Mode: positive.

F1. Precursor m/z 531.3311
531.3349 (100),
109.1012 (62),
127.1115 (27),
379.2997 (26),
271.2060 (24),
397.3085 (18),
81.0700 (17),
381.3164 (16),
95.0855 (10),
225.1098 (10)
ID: Ion formula probably C31H47O7+. Elutes at 4.4 min.
Assigned peaks: m/z 81.0700 C6H9+; m/z 95.0855 C7H11+; m/z 109.1012 C8H13+; m/z 127.1115 C8H15O+; m/z 271.2060 C19H27O+; m/z 379.2997 C27H39O+ (loss of C4H8O6); m/z 381.3164 C27H41O+ (loss of C4H6O6); m/z 397.3085 C27H41O2+ (loss of C4H6O5); m/z 531.3349 C31H47O7+ precursor

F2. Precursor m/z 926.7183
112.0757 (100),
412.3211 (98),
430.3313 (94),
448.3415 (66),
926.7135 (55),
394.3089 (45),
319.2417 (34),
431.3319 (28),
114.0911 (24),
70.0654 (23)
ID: Ion formula probably C55H96N3O8+. Elutes at 4.5 min.
Assigned peaks: m/z 70.0654 C4H8N+; m/z 112.0757 C6H10NO+; m/z 114.0911 C6H12NO+; m/z 319.2417 C24H31+; m/z 394.3089 C27H40NO+; m/z 412.3211 C27H42NO2+; m/z 430.3313 C27H44NO3+; m/z 448.3415 C27H46NO4+; m/z 926.7135 C55H96N3O8+ precursor
Candidates for C55H95N3O8 [M+H]+, with the chance of each: CC(CCC(=O)NCCCCNCCCNC(=O)CCC(C)C1CCC2C3C(O)CC4CC(O)CCC4(C)C3CC(O)C12C)C1CCC2C3C(O)CC4CC(O)CCC4(C)C3CC(O)C12C (0.45); not listed (0.55)

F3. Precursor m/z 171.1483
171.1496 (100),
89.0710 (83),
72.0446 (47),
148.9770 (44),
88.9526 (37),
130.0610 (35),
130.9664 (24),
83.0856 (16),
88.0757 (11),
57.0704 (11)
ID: Likely 3-Cyclohexyl-1,1-dimethylurea, CN(C)C(=O)NC1CCCCC1 (C9H18N2O, [M+H]+). Elutes at 4.4 min.
Assigned peaks: m/z 57.0704 C4H9+ (loss of C5H10N2O); m/z 72.0446 C3H6NO+ (loss of C6H13N); m/z 83.0856 C6H11+ from *C1CCCCC1; m/z 88.0757 C4H10NO+ (loss of C5H9N); m/z 89.0710 C3H9N2O+ (loss of C6H10); m/z 171.1496 C9H19N2O+ precursor
Candidates for C9H18N2O [M+H]+, with the chance of each: 3-Cyclohexyl-1,1-dimethylurea, CN(C)C(=O)NC1CCCCC1 (0.73); not listed (0.27)

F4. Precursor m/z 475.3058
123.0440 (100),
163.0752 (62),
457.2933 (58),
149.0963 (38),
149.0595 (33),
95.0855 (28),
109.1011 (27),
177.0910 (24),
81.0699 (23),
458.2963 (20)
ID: Ranked ion formulas (unconfirmed): C28H43O6+ 0.81; C29H39N4O2+ 0.08. Assuming C28H43O6+: fragment formulas: 457.2933 C28H41O5+, 177.0910 C11H13O2+, 163.0752 C10H11O2+, 149.0963 C10H13O+, 149.0595 C9H9O2+, 123.0440 C7H7O2+, 109.1011 C8H13+, 95.0855 C7H11+, 81.0699 C6H9+. Elutes at 4.4 min.

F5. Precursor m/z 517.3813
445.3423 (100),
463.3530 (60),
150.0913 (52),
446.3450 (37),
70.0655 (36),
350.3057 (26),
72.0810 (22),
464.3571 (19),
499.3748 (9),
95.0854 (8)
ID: Small ions: 95.0854 C7H11+, 72.0810 C4H10N+, 70.0655 C4H8N+. Commonly read as 70.0655 (proline immonium), though other structures fit. Elutes at 4.2 min.

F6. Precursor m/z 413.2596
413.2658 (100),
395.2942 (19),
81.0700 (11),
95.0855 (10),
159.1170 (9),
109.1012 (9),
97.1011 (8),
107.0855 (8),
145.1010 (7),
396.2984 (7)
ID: Small ions: 159.1170 C12H15+, 145.1010 C11H13+, 109.1012 C8H13+, 107.0855 C8H11+, 97.1011 C7H13+, 95.0855 C7H11+, 81.0700 C6H9+. Elutes at 4.5 min.

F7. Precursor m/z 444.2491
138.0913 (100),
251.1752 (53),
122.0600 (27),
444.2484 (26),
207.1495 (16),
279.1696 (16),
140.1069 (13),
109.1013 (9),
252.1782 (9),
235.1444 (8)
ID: Small ions: 109.1013 C8H13+. Ranked ion formulas (unconfirmed): C24H34N3O5+ 0.29. Elutes at 4.1 min.

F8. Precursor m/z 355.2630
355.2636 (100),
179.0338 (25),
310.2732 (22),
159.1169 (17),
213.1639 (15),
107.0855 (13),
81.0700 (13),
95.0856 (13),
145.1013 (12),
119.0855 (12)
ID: The ion is C24H35O2+. Possibly formed in the source. Elutes at 4.2 min.
Assigned peaks: m/z 81.0700 C6H9+; m/z 95.0856 C7H11+; m/z 107.0855 C8H11+; m/z 119.0855 C9H11+; m/z 145.1013 C11H13+; m/z 159.1169 C12H15+ (loss of C12H20O2); m/z 213.1639 C16H21+ (loss of C8H14O2); m/z 355.2636 C24H35O2+ precursor

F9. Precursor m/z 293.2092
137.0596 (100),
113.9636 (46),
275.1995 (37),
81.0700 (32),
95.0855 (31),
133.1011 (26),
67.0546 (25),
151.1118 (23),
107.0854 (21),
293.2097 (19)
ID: Ion formula probably C18H29O3+. Elutes at 4.1 min.
Assigned peaks: m/z 67.0546 C5H7+; m/z 81.0700 C6H9+; m/z 95.0855 C7H11+ (loss of C11H18O3); m/z 107.0854 C8H11+ (loss of C10H18O3); m/z 133.1011 C10H13+ (loss of C8H16O3); m/z 137.0596 C8H9O2+ (loss of C10H20O); m/z 151.1118 C10H15O+ (loss of C8H14O2); m/z 275.1995 C18H27O2+ (loss of H2O); m/z 293.2097 C18H29O3+ precursor

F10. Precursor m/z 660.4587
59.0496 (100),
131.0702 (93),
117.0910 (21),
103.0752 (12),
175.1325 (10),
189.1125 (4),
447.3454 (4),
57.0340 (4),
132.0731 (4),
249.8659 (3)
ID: Ranked ion formulas (unconfirmed): C35H67NO8P+ 0.64. The first would be C35H66NO8P as [M+H]+. Assuming C35H67NO8P+: peaks explained: 189.1125 C9H17O4+, 175.1325 C9H19O3+, 131.0702 C6H11O3+, 117.0910 C6H13O2+, 103.0752 C5H11O2+, 59.0496 C3H7O+. Elutes at 4.4 min.

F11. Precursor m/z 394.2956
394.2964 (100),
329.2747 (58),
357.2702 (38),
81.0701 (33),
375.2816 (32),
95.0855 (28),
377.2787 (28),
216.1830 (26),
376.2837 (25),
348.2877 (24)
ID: Ion formula probably C23H40NO4+. This scan alone may not settle the call. Elutes at 4.4 min.
Assigned peaks: m/z 81.0701 C6H9+; m/z 95.0855 C7H11+; m/z 348.2877 C22H38NO2+ (loss of CH2O2); m/z 376.2837 C23H38NO3+ (loss of H2O); m/z 394.2964 C23H40NO4+ precursor

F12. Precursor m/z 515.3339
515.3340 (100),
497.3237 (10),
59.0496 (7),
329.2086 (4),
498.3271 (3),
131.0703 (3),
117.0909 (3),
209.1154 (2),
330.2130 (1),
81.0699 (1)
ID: Ion C29H48NaO6+, likely [M+Na]+ of C29H48O6; structure open. Elutes at 4.2 min.
Assigned peaks: m/z 59.0496 C3H7O+; m/z 81.0699 C6H9+; m/z 117.0909 C6H13O2+; m/z 131.0703 C6H11O3+; m/z 209.1154 C10H18NaO3+; m/z 329.2086 C19H30NaO3+ (loss of C10H18O3); m/z 497.3237 C29H46NaO5+ (loss of H2O); m/z 515.3340 C29H48NaO6+ precursor

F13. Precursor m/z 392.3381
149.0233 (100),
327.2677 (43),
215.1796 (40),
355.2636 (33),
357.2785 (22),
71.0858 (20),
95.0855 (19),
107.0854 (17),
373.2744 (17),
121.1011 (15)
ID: Small ions: 121.1011 C9H13+, 107.0854 C8H11+, 95.0855 C7H11+, 71.0858 C5H11+. Elutes at 4.4 min.

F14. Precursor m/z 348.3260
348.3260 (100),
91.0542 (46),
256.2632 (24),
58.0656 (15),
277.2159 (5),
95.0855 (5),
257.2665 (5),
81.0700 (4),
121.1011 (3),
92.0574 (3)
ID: Ion C23H42NO+, likely [M]+ of C23H42NO; structure open. Likely class: Benzene and substituted derivatives. Elutes at 4.4 min.
Assigned peaks: m/z 58.0656 C3H8N+; m/z 81.0700 C6H9+; m/z 91.0542 C7H7+; m/z 95.0855 C7H11+; m/z 121.1011 C9H13+; m/z 256.2632 C16H34NO+ (loss of C7H8); m/z 348.3260 C23H42NO+ precursor
Candidates for C23H42NO [M]+, with the chance of each: CCCCCCCCCCCCC(O)C[N+](C)(C)Cc1ccccc1 (in silico) (0.08); CC(O)CCCCCCCCCCCC[N+](C)(C)Cc1ccccc1 (in silico) (0.03); not listed (0.89)

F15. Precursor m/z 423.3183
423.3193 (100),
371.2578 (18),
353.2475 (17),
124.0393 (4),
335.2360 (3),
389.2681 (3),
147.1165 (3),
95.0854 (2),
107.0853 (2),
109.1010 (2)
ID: Small ions: 147.1165 C11H15+, 109.1010 C8H13+, 107.0853 C8H11+, 95.0854 C7H11+. Elutes at 4.1 min.

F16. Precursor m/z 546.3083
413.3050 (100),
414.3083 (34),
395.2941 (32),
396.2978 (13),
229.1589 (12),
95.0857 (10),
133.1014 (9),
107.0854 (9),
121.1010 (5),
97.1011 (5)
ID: Ion formula probably C27H48NO8S+. Elutes at 4.3 min.

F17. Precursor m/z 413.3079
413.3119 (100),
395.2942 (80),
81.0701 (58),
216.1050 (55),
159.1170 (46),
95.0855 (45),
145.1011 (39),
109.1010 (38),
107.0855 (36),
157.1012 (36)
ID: Small ions: 159.1170 C12H15+, 157.1012 C12H13+, 145.1011 C11H13+, 109.1010 C8H13+, 107.0855 C8H11+, 95.0855 C7H11+, 81.0701 C6H9+. Elutes at 4.4 min.

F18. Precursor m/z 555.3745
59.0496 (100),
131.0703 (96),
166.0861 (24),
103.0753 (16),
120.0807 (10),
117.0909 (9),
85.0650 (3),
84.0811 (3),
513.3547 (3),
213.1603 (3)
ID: Small ions: 120.0807 C8H10N+, 59.0496 C3H7O+. Ranked ion formulas (unconfirmed): C28H51N4O7+ 0.18. Elutes at 4.4 min.

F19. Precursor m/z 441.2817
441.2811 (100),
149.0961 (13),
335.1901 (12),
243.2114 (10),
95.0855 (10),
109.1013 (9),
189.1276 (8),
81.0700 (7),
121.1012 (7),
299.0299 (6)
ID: Small ions: 121.1012 C9H13+, 109.1013 C8H13+, 95.0855 C7H11+, 81.0700 C6H9+. Elutes at 4.3 min.

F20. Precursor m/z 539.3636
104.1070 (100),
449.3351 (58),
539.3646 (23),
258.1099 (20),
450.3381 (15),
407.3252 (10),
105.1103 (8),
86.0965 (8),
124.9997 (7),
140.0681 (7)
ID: Small ions: 104.1070 C5H14NO+, 86.0965 C5H12N+. Commonly read as 104.1070 (choline), though other structures fit. Elutes at 4.2 min.

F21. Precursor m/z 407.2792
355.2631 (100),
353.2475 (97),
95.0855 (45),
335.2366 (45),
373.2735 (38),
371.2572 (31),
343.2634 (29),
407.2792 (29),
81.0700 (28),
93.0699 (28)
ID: The ion is C24H39O5+. Elutes at 4.3 min.
Assigned peaks: m/z 81.0700 C6H9+; m/z 93.0699 C7H9+; m/z 95.0855 C7H11+; m/z 335.2366 C24H31O+ (loss of H8O4); m/z 343.2634 C23H35O2+ (loss of CH2O2 + H2O); m/z 353.2475 C24H33O2+ (loss of 3 H2O); m/z 371.2572 C24H35O3+ (loss of 2 H2O); m/z 407.2792 C24H39O5+ precursor

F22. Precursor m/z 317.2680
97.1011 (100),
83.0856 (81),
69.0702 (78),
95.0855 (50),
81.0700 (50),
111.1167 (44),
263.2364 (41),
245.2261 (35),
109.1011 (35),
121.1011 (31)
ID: Likely 9,10-Dihydroxystearic acid, CCCCCCCCC(O)C(O)CCCCCCCC(=O)O or a close isomer (C18H36O4, [M+H]+). Elutes at 4.5 min.
Assigned peaks: m/z 69.0702 C5H9+; m/z 81.0700 C6H9+; m/z 83.0856 C6H11+; m/z 95.0855 C7H11+; m/z 97.1011 C7H13+; m/z 109.1011 C8H13+; m/z 111.1167 C8H15+; m/z 121.1011 C9H13+ (loss of C9H24O4); m/z 245.2261 C18H29+ (loss of H8O4); m/z 263.2364 C18H31O+ (loss of 3 H2O)

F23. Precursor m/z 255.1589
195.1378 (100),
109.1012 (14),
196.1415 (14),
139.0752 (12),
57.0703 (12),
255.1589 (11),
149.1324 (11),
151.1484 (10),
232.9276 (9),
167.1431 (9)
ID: Ion C14H23O4+, likely [M+H]+ of C14H22O4; structure open. Elutes at 4.2 min.
Assigned peaks: m/z 57.0703 C4H9+ (loss of C10H14O4); m/z 109.1012 C8H13+ (loss of C6H10O4); m/z 139.0752 C8H11O2+ (loss of C6H12O2); m/z 149.1324 C11H17+ (loss of C3H6O4); m/z 151.1484 C11H19+ (loss of C3H4O4); m/z 167.1431 C11H19O+ (loss of C3H4O3); m/z 195.1378 C12H19O2+ (loss of C2H4O2); m/z 255.1589 C14H23O4+ precursor

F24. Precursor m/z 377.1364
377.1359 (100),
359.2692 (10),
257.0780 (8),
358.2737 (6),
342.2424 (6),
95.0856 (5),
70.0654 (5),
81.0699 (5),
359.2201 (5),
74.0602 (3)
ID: Small ions: 95.0856 C7H11+, 81.0699 C6H9+, 74.0602 C3H8NO+, 70.0654 C4H8N+. Commonly read as 70.0654 (proline immonium), though other structures fit. Elutes at 4.1 min.

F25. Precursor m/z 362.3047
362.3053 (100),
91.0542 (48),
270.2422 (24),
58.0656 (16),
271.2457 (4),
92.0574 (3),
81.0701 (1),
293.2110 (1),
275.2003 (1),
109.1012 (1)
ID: Likely C[N+](C)(CCCCCCCCCCCCCC(=O)O)Cc1ccccc1 or a close isomer (C23H40NO2, [M]+). Elutes at 4.3 min.
Assigned peaks: m/z 58.0656 C3H8N+; m/z 91.0542 C7H7+; m/z 270.2422 C16H32NO2+ (loss of C7H8); m/z 362.3053 C23H40NO2+ precursor
Candidates for C23H40NO2 [M]+, with the chance of each: C[N+](C)(CCCCCCCCCCCCCC(=O)O)Cc1ccccc1 (0.77); not listed (0.23)

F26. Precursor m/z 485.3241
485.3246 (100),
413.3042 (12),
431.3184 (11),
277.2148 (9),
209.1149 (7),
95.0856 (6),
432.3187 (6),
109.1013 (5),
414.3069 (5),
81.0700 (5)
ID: Small ions: 109.1013 C8H13+, 95.0856 C7H11+, 81.0700 C6H9+. Elutes at 4.3 min.

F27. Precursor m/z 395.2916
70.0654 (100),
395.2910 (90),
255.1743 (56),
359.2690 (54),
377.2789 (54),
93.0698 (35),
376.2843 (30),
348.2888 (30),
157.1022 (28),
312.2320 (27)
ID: Ion formula probably C22H39N2O4+. This scan alone may not settle the call. Elutes at 4.4 min.
Assigned peaks: m/z 70.0654 C4H8N+; m/z 93.0698 C7H9+; m/z 312.2320 C21H30NO+ (loss of CH9NO3); m/z 359.2690 C22H35N2O2+ (loss of 2 H2O); m/z 377.2789 C22H37N2O3+ (loss of H2O); m/z 395.2910 C22H39N2O4+ precursor

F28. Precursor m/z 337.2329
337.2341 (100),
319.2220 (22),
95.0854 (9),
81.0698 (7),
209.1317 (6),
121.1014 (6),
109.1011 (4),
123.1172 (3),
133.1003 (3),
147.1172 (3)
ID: Ion C18H34NaO4+, likely [M+Na]+ of C18H34O4; structure open. This scan alone may not settle the call. Elutes at 4.2 min.
Assigned peaks: m/z 81.0698 C6H9+; m/z 95.0854 C7H11+; m/z 109.1011 C8H13+; m/z 121.1014 C9H13+; m/z 123.1172 C9H15+; m/z 133.1003 C10H13+; m/z 147.1172 C11H15+ (loss of C7H19NaO4); m/z 337.2341 C18H34NaO4+ precursor

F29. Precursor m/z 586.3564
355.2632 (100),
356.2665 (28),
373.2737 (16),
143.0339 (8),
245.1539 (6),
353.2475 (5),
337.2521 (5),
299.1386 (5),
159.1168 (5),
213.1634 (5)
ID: Ion C30H52NO10+, likely [M+NH4]+ of C30H48O10; structure open. Much of the strong signal is not assigned to this ion. Elutes at 4.2 min.

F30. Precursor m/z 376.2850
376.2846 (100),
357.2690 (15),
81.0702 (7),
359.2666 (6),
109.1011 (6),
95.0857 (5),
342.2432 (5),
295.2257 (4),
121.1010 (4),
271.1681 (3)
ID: Ion formula probably C23H38NO3+. Elutes at 4.2 min.
Assigned peaks: m/z 81.0702 C6H9+; m/z 95.0857 C7H11+; m/z 109.1011 C8H13+; m/z 121.1010 C9H13+; m/z 295.2257 C18H31O3+ (loss of C5H7N); m/z 342.2432 C22H32NO2+ (loss of CH6O); m/z 376.2846 C23H38NO3+ precursor

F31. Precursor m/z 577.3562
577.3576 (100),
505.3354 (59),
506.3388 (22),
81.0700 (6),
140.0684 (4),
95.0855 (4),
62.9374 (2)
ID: Ion formula probably C27H54NaO11+. This scan alone may not settle the call. Elutes at 4.3 min.
Assigned peaks: m/z 81.0700 C6H9+; m/z 95.0855 C7H11+; m/z 577.3576 C27H54NaO11+ precursor
Candidates for C27H54O11 [M+Na]+, with the chance of each: CCCCCCCCOCCOCCOCCOCCOCCOCCOCCOCCOCCC(=O)O (0.32); not listed (0.68)

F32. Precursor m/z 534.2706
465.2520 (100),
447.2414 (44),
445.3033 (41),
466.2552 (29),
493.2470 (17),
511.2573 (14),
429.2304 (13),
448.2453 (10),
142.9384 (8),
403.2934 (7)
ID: Ranked ion formulas (unconfirmed): C25H44NO9S+ 0.13. Elutes at 4.1 min.

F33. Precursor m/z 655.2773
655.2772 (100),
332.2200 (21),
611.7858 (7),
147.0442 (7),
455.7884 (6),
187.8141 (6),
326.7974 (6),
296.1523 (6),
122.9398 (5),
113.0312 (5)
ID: Ion formula probably C36H39N4O8+. This scan alone may not settle the call. Elutes at 4.2 min.

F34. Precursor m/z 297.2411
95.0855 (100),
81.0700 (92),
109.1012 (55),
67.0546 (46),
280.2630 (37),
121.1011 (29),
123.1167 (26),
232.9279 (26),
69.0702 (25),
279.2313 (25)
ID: A weak lead: FA 18:1;O2, C18H34O4, [M+H-H2O]+. Elutes at 4.3 min.
Assigned peaks: m/z 67.0546 C5H7+; m/z 69.0702 C5H9+; m/z 81.0700 C6H9+; m/z 95.0855 C7H11+; m/z 109.1012 C8H13+ (loss of C10H20O3); m/z 121.1011 C9H13+ (loss of C9H20O3); m/z 123.1167 C9H15+ (loss of C9H18O3); m/z 279.2313 C18H31O2+ (loss of H2O)

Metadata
Organism: Mus musculus
Acquired on: Q Exactive
Run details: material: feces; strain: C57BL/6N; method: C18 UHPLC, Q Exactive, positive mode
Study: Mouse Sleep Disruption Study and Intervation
Keywords: Sleep Disruption
